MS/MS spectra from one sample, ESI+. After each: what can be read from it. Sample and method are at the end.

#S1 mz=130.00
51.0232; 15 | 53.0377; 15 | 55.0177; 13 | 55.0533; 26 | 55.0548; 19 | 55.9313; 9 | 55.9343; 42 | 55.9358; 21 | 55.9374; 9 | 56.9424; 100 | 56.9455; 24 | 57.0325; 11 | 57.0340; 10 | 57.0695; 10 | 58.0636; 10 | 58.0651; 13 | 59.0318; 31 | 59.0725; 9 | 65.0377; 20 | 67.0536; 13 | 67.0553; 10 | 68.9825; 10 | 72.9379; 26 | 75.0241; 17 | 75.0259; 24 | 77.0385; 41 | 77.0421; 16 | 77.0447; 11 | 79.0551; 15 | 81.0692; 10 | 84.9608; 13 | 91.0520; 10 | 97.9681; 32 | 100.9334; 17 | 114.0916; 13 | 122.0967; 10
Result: Formula: undetermined. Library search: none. RT = 10.0 min

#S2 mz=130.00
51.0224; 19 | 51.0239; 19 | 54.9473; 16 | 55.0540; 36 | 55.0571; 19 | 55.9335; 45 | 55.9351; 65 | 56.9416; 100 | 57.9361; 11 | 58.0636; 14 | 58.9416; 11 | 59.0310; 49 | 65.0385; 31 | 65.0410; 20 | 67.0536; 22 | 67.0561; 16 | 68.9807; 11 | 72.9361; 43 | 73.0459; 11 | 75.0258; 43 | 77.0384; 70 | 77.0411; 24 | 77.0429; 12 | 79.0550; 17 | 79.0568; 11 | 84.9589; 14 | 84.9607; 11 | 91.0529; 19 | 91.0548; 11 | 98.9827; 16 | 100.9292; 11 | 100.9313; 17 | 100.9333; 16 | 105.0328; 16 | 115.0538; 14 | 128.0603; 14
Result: Formula: undetermined. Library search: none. RT = 10.0 min

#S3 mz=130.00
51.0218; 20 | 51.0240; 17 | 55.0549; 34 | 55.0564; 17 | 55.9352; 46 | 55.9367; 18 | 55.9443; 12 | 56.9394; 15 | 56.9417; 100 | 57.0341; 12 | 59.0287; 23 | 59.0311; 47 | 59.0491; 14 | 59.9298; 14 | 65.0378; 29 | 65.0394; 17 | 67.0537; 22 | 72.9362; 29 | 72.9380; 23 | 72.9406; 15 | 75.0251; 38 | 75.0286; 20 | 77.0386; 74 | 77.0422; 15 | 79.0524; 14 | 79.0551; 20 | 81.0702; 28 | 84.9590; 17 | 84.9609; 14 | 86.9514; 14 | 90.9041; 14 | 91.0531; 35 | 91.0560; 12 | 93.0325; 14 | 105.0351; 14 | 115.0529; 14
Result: Formula: undetermined. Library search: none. RT = 10.0 min

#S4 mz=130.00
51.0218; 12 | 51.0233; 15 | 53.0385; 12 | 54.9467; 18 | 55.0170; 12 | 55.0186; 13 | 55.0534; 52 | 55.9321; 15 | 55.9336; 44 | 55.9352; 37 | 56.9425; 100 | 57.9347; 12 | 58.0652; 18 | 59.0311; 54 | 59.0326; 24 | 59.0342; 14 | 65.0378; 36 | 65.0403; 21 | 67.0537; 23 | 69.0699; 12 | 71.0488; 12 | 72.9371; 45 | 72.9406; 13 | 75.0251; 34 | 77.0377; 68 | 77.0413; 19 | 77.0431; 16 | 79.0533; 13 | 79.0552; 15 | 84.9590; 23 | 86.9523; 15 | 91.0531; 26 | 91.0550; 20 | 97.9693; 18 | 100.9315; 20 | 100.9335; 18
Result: Formula: undetermined. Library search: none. RT = 10.0 min

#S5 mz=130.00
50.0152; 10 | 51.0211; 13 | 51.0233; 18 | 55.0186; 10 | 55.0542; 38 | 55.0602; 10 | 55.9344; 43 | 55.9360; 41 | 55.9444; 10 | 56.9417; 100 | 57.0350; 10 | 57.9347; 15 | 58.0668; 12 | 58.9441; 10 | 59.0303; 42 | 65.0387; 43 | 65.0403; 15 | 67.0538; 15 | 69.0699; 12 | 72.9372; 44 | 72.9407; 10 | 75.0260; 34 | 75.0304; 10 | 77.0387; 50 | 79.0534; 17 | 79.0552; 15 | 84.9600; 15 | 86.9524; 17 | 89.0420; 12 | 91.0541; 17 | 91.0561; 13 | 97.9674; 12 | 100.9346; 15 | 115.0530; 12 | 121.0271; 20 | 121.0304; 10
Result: Formula: undetermined. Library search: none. RT = 10.0 min

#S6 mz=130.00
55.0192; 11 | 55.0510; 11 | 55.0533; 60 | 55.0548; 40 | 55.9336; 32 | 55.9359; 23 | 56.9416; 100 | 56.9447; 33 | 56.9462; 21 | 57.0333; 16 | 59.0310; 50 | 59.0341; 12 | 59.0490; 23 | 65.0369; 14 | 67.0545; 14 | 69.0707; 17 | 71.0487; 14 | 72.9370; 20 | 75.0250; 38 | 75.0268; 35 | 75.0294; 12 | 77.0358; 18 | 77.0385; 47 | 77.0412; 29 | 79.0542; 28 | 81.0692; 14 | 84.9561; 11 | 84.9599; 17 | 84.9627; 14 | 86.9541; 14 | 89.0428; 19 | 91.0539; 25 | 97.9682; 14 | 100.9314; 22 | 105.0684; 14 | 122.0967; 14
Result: Formula: undetermined. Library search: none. RT = 10.0 min

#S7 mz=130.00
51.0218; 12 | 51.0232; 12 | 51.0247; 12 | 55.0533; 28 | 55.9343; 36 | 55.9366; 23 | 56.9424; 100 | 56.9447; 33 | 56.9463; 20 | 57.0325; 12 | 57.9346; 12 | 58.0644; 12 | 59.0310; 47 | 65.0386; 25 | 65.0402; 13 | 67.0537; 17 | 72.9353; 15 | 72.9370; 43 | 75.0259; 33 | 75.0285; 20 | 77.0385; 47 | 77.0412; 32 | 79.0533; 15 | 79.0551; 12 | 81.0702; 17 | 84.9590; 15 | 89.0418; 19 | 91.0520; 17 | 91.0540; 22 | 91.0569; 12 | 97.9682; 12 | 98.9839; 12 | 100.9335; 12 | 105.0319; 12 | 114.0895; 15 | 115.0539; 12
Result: Formula: undetermined. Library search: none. RT = 10.0 min

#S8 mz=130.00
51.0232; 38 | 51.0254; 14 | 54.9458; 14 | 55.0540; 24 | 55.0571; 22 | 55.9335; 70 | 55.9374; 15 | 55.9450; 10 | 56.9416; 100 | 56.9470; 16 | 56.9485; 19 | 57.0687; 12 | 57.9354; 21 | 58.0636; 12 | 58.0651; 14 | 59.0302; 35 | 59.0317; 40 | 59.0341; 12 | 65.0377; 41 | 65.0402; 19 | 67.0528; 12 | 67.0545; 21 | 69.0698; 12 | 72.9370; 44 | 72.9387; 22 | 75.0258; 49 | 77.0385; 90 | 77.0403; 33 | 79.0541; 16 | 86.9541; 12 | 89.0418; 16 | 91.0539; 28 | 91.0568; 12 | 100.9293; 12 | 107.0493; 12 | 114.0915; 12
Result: Formula: undetermined. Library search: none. RT = 10.1 min

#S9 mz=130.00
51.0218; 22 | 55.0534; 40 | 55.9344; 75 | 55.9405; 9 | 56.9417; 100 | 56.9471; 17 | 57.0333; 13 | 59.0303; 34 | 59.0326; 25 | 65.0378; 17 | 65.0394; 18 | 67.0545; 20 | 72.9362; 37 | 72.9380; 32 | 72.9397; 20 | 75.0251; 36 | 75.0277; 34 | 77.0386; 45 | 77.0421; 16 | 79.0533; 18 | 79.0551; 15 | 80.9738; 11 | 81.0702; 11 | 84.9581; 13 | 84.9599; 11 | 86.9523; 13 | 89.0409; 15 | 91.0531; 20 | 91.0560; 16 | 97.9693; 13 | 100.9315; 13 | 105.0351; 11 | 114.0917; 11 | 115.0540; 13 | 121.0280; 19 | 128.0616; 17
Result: Formula: undetermined. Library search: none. RT = 10.1 min

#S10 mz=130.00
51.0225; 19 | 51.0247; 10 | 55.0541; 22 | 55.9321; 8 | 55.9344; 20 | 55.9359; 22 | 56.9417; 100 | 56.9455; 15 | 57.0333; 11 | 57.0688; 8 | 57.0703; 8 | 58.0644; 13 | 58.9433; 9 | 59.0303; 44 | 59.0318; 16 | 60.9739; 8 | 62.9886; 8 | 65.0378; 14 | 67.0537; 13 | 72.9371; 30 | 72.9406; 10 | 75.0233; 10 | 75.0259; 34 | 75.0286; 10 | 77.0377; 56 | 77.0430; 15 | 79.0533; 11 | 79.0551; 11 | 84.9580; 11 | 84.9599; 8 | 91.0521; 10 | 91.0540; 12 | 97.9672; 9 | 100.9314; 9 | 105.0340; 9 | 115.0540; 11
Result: Formula: undetermined. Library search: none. RT = 10.1 min

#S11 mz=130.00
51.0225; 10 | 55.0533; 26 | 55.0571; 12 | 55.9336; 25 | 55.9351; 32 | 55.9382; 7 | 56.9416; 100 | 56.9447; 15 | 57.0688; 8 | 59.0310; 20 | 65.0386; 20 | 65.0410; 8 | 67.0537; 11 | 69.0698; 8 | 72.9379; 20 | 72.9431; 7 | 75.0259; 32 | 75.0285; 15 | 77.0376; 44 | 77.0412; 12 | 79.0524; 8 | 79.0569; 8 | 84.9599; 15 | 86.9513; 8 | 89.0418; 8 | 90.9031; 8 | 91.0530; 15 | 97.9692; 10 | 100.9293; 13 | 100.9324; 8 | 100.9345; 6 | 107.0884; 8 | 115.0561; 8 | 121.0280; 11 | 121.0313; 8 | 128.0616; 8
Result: Formula: undetermined. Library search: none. RT = 10.1 min

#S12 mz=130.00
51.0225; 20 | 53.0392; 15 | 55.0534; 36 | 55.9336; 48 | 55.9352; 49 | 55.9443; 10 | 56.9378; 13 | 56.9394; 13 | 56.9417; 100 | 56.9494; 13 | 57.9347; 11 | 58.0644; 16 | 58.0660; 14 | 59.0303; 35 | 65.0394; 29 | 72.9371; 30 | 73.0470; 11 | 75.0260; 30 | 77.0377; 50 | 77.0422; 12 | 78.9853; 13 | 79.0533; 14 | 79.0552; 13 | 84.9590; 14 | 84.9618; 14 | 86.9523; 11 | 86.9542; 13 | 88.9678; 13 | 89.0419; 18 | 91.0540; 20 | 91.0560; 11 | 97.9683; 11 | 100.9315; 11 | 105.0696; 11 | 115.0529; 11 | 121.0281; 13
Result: Formula: undetermined. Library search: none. RT = 10.1 min

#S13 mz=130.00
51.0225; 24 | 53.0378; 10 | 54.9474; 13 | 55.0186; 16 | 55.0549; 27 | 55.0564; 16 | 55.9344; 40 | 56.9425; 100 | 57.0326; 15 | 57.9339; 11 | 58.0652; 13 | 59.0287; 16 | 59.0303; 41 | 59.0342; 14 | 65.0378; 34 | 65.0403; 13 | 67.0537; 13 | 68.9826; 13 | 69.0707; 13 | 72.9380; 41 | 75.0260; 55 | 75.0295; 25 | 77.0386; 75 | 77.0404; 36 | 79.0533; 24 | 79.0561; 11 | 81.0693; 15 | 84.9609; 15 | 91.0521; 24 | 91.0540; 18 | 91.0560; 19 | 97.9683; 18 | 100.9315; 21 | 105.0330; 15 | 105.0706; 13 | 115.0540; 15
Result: Formula: undetermined. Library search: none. RT = 10.1 min

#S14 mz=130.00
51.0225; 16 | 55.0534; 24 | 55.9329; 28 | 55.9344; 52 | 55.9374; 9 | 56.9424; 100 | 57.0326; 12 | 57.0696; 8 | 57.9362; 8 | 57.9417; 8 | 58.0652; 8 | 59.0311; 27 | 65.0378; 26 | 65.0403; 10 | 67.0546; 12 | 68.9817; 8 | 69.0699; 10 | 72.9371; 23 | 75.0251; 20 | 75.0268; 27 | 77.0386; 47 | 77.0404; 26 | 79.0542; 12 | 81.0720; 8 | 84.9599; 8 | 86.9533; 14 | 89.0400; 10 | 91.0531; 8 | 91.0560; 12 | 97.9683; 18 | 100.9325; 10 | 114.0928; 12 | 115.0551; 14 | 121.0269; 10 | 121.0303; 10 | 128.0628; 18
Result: Formula: undetermined. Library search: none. RT = 10.2 min

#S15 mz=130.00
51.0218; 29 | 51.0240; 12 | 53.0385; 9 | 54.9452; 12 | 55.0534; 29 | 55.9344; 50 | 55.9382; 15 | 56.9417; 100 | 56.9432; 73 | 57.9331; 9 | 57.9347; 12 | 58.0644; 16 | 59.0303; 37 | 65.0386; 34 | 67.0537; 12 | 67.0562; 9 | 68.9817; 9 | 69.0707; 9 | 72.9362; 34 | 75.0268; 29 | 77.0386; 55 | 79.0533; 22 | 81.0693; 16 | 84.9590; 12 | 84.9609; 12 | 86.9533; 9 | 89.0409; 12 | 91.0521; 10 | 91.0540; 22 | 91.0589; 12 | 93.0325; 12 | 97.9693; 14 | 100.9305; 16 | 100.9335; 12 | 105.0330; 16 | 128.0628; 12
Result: Formula: undetermined. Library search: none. RT = 10.2 min

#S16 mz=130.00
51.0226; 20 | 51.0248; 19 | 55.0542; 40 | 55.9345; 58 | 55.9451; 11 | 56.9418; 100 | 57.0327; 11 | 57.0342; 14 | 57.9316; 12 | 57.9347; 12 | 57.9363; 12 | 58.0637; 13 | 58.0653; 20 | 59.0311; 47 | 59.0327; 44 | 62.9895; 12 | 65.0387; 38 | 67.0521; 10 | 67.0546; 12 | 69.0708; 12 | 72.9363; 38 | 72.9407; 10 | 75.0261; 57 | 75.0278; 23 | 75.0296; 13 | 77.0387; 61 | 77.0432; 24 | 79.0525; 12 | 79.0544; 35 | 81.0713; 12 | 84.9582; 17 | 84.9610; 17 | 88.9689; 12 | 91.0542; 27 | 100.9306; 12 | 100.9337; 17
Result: Formula: undetermined. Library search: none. RT = 10.2 min

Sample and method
Method: in-house method, reversed-phase LC-HRMS
Run type: blank
MassIVE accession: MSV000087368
